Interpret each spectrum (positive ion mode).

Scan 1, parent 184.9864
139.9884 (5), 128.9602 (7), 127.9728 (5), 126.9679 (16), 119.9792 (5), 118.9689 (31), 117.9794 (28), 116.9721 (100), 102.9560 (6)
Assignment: Likely inorganic or metal-containing ion. Retention 668 s.

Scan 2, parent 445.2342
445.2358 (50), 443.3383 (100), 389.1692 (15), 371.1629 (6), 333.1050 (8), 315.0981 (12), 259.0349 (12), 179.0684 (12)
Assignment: Best ion formula, uncertain: C20H39NaO7P+. Retention 676 s.

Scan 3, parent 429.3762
429.3754 (18) precursor, 219.1392 (10) C14H19O2+, 205.1242 (18) C13H17O2+, 201.1277 (6) C14H17O+, 191.1077 (15) C12H15O2+, 179.1079 (6) C11H15O2+, 177.0920 (24) C11H13O2+, 167.0726 (9), 166.0969 (13), 165.0923 (100) C10H13O2+, 163.1126 (15) C11H15O+, 151.0760 (6) C9H11O2+, 149.0977 (12) C10H13O+, 137.0972 (8) C9H13O+
Assignment: Ion formula C29H49O2+; adduct and structure open. A better scan would help confirm this. Retention 613 s.
Candidates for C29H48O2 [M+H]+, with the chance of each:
  C=C(C)CCCC(C)CCCC(C)CCCC1(C)CCc2c(C)c(O)c(C)c(C)c2O1, p=30%
  C=C(C)C(CCC(C)CCCC(C)C)CCC1(C)CCc2c(C)c(O)c(C)c(C)c2O1, p=3%
  not listed, p=67%

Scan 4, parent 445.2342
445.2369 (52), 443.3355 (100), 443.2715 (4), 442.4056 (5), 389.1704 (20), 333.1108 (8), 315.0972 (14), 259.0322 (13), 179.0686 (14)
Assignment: Best ion formula, uncertain: C20H39NaO7P+. Retention 708 s.

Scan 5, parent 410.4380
410.4377 (100), 408.4314 (9), 186.1881 (5) C11H24NO+, 172.1731 (3), 158.1554 (9) C9H20NO+, 156.1410 (3) C9H18NO+, 109.1011 (4) C8H13+, 109.0645 (3), 95.0844 (3) C7H11+
Assignment: Best ion formula, uncertain: C27H56NO+. Retention 638 s.
Candidates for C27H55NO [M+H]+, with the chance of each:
  2-heptyl-3-methylnonadecanamide, CCCCCCCCCCCCCCCCC(C)C(CCCCCCC)C(N)=O, p=17%
  N-octadecylnonanamide, CCCCCCCCCCCCCCCCCCNC(=O)CCCCCCCC, p=6%
  heptacosanamide, CCCCCCCCCCCCCCCCCCCCCCCCCCC(N)=O, p=4%
  N-methylhexacosanamide, CCCCCCCCCCCCCCCCCCCCCCCCCC(=O)NC, p=3%
  not listed, p=70%

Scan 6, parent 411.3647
411.3669 (100) precursor, 409.4279 (31), 408.4218 (47), 275.2747 (20) C20H35+ (loss of C9H12O), 242.2516 (13), 200.2012 (9), 191.1821 (8) C14H23+, 163.1496 (9) C12H19+, 161.0985 (20) C11H13O+, 149.0998 (14), 109.0662 (12) C7H9O+, 97.0646 (10) C6H9O+, 95.0863 (8) C7H11+, 83.0859 (12) C6H11+
Assignment: Likely formula C29H46O ([M+H]+, ion C29H47O+). A better scan would help confirm this. Retention 634 s.
Candidates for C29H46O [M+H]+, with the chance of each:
  Stigmasta-4,6-dien-3-one, CCC(CCC(C)C1CCC2C3C=CC4=CC(=O)CCC4(C)C3CCC12C)C(C)C, p=32%
  Stigmasta-3,5-dien-7-one, CCC(CCC(C)C1CCC2C3C(=O)C=C4C=CCCC4(C)C3CCC12C)C(C)C, p=6%
  not listed, p=62%

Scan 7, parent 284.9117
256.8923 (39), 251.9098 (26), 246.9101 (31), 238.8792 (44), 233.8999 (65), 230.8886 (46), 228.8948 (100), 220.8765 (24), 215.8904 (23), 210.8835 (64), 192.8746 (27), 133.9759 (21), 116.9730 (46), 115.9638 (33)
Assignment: Likely inorganic or metal-containing ion. Retention 691 s.

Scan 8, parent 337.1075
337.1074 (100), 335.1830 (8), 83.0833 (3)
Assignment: Best ion formula, uncertain: C18H18NaO5+. A better scan would help confirm this. Retention 590 s.

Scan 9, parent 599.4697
599.4659 (56) precursor, 597.4724 (33), 597.3013 (3), 413.3745 (6), 412.3694 (27), 411.3659 (77) C29H47O+ (loss of C9H16O4), 320.2300 (4), 319.2267 (12) C20H31O3+, 318.1781 (14), 317.1743 (100) C19H25O4+, 315.1607 (7) C19H23O4+, 195.1012 (4)
Assignment: Likely formula C38H62O5 ([M+H]+, ion C38H63O5+). Retention 612 s.
Candidates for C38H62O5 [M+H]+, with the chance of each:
  CCC(CCC(C)C1CCC2C3C(=O)C=C4CC(OC(=O)CCCCCCCC(=O)O)CCC4(C)C3CCC12C)C(C)C (in silico), p=15%
  not listed, p=85%

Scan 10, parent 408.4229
408.4226 (100) precursor, 334.3480 (3) C23H44N+ (loss of C4H10O), 157.1430 (6), 156.1396 (27) C9H18NO+, 97.1033 (8) C7H13+
Assignment: Best ion formula, uncertain: C27H54NO+. Retention 631 s.
Candidates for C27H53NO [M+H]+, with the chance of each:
  N-pentyldocos-11-enamide, CCCCCCCCCCC=CCCCCCCCCCC(=O)NCCCCC, p=39%
  not listed, p=61%

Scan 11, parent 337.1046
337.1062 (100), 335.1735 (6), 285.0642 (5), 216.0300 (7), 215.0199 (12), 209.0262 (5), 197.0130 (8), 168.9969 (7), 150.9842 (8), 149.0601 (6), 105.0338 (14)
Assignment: [M+Na]+ of C18H18O5, probably Diethylene glycol dibenzoate, O=C(OCCOCCOC(=O)c1ccccc1)c1ccccc1. Retention 746 s.

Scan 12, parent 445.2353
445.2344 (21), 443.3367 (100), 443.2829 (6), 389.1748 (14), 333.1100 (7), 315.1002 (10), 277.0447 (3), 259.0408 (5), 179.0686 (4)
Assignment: Best ion formula, uncertain: C20H39NaO7P+. Some main peaks are unassigned, so the spectrum may be mixed. Retention 635 s.

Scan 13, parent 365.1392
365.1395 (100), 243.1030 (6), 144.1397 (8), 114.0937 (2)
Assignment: Best ion formula, uncertain: C20H22NaO5+. A better scan would help confirm this. Retention 590 s.

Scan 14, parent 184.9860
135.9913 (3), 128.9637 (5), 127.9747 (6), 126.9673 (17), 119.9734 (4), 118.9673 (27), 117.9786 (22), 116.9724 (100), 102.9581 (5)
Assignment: Likely inorganic or metal-containing ion. Retention 705 s.

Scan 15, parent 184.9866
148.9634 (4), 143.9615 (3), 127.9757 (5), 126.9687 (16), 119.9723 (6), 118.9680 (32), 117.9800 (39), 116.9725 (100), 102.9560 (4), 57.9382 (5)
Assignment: Likely inorganic or metal-containing ion. Retention 671 s.

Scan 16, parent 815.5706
815.5706 (100), 795.5449 (3), 737.5107 (3) C40H75NaO8P+ (loss of C6H6), 679.4650 (4), 621.4240 (5), 563.3788 (4), 505.3381 (4), 447.2968 (5), 389.2557 (4), 337.1077 (3), 233.1754 (4) C12H25O4+, 186.1253 (3), 117.0920 (4) C6H13O2+, 115.0769 (3) C6H11O2+
Assignment: Best ion formula, uncertain: C46H81NaO8P+. This ion alone may not settle the call. Retention 594 s.

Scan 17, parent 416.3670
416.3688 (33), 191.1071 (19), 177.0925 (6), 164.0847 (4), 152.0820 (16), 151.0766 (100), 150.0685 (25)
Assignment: Candidate ion formulas, none certain: C24H51NO2P+ 0.37; C26H46N3O+ 0.14. Retention 622 s.

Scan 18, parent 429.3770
429.3730 (13) precursor, 247.1700 (10) C16H23O2+ (loss of C13H26), 219.1393 (11) C14H19O2+, 205.1253 (27) C13H17O2+, 191.1092 (19) C12H15O2+, 179.1086 (8) C11H15O2+, 177.0920 (21) C11H13O2+, 167.0717 (20), 166.0947 (9), 165.0917 (100) C10H13O2+, 163.1142 (18) C11H15O+, 151.0765 (10) C9H11O2+, 149.0982 (26) C10H13O+, 137.0972 (9) C9H13O+
Assignment: Best ion formula, uncertain: C29H49O2+. Retention 609 s.
Candidates, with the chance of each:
  Cc1c(C)c2c(c(C)c1O)C=CC(C)(CCCC(C)CCCC(C)CCCC(C)C)O2 as [M+H]+, p=30%
  Tocopherylquinone, CC1=C(C)C(=O)C(CCC(C)(O)CCCC(C)CCCC(C)CCCC(C)C)=C(C)C1=O as [M+H-H2O]+, p=7%
  not listed, p=63%

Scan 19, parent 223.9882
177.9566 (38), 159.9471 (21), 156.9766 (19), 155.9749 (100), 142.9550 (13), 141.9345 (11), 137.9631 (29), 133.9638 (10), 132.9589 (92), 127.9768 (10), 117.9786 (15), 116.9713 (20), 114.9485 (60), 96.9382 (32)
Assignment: Likely inorganic or metal-containing ion. Retention 729 s.

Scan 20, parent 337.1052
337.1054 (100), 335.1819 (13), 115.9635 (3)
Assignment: Best ion formula, uncertain: C27H13+. May be an in-source fragment. Retention 717 s.

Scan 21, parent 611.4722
609.4669 (6), 609.3456 (86), 609.2690 (7), 424.3702 (49), 423.3640 (100) C30H47O+ (loss of C9H16O4), 411.3737 (5), 405.3537 (10) C30H45+, 313.2560 (9) C22H33O+, 241.1967 (5) C18H25+, 171.1399 (5) C10H19O2+, 135.1199 (5)
Assignment: Likely formula C39H62O5 ([M+H]+, ion C39H63O5+). Retention 584 s.

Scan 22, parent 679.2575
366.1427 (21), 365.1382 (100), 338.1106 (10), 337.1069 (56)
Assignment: Candidate ion formulas, none certain: C33H43O15+ 0.13. Retention 614 s.

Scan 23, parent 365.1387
365.1392 (100) precursor, 243.1022 (6), 105.0337 (5) C7H5O+
Assignment: Best ion formula, uncertain: C20H22NaO5+. A better scan would help confirm this. Retention 620 s.

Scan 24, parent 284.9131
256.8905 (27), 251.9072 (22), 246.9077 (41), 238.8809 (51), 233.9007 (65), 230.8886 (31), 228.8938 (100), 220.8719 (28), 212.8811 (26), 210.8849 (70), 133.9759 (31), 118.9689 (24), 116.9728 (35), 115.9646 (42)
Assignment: Likely inorganic or metal-containing ion. Retention 651 s.

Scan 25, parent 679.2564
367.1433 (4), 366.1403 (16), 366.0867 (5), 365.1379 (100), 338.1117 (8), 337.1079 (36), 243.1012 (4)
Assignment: Candidate ion formulas, none certain: C40H39O10+ 0.14. Retention 687 s.

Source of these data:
Sample origin: Homo sapiens
MS platform: maXis
Preparation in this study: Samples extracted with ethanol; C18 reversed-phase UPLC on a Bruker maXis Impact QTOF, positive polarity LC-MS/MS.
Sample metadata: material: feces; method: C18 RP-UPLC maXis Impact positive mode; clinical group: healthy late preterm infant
